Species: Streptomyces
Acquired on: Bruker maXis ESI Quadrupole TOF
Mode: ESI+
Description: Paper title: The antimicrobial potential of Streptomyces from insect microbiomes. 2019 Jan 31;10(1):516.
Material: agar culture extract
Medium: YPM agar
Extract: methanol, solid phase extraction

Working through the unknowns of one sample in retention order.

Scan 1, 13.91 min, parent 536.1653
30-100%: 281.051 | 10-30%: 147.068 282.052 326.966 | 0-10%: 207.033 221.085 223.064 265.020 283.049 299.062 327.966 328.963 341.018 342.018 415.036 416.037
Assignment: Likely siloxane background ion.

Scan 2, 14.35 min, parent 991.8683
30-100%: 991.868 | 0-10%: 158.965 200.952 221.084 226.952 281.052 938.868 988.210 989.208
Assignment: Likely siloxane background ion. A better scan would help confirm this.

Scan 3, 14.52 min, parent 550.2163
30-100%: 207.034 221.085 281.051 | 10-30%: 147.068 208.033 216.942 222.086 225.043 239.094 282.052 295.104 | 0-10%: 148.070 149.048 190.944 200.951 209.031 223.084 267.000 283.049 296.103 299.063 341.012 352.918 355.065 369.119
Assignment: Likely siloxane background ion.

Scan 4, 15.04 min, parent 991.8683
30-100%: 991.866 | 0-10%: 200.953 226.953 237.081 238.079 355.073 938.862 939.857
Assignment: Likely siloxane background ion. A better scan would help confirm this.
